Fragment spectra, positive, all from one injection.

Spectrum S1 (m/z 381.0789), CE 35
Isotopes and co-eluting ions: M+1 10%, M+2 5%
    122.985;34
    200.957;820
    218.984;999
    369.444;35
Likely inorganic or metal-containing ion. Estimated probability 0.65. Eluted at 6310 s.

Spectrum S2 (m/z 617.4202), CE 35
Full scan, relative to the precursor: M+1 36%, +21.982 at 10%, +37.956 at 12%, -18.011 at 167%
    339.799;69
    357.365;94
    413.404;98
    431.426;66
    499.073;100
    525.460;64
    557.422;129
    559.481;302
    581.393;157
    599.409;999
Ion formula probably C40H57O5+. Estimated probability 0.54. Eluted at 5951 s.
Peak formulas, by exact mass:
- 599.409 C40H55O4+ (loss of H2O)

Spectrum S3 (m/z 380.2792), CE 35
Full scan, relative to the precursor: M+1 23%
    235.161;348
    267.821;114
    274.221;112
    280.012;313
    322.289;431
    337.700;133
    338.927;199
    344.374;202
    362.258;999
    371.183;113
Ion formula probably C22H38NO4+. Much of the strong signal is not assigned to this ion. Eluted at 5440 s.

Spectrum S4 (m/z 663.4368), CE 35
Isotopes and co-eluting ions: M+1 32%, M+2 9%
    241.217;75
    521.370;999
Formula candidates: C40H59N2O6+, score 0.21. Eluted at 5860 s.

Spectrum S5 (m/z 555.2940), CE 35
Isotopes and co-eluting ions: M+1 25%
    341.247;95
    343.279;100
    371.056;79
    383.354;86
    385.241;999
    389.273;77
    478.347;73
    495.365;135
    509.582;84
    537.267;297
Formula candidates: C27H48N4O2PS2+, score 0.14. Eluted at 5593 s.

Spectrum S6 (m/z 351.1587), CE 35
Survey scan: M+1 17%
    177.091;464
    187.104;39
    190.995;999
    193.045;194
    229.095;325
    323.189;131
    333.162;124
Formula candidates: C14H27N2O6S+, score 0.30. Eluted at 5662 s.

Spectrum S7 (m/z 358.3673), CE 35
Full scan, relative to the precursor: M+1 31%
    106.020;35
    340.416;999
Ion formula probably C22H48NO2+. Much of the strong signal is not assigned to this ion. Eluted at 5579 s.

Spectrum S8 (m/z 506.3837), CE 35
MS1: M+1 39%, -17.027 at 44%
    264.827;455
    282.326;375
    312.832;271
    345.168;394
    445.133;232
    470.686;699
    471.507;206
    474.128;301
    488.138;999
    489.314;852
Ion formula probably C30H52NO5+. Much of the strong signal is not assigned to this ion. Eluted at 5335 s.

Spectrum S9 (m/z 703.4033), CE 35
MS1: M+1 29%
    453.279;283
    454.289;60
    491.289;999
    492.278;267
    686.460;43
Formula candidates: C33H60N4O10P+, score 0.25. Eluted at 5689 s.

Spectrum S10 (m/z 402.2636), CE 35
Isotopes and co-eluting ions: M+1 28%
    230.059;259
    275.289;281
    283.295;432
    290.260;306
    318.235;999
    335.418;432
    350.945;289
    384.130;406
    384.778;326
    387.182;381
Ion formula probably C24H36NO4+. Much of the strong signal is not assigned to this ion. Eluted at 5754 s.

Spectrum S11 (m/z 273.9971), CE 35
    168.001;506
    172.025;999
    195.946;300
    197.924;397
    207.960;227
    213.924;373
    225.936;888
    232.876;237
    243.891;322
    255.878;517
Likely inorganic or metal-containing ion. Estimated probability 0.65. Eluted at 6330 s.

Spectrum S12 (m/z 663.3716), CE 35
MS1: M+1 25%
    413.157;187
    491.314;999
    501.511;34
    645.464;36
Formula candidates: C30H56N4O10P+, score 0.15. Eluted at 5356 s.

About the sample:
Listed for the study as a whole: Petroselinum crispum, blank sample
Acquired on: LTQ-FT (Thermo Fisher Scientific)
Sample: tissue: shoot; cultivar: Paramount; organism: Petroselinum crispum; treatment: greenhouse grown, 15N labeled
Data set: LC-MS analysis of parsley
Accession: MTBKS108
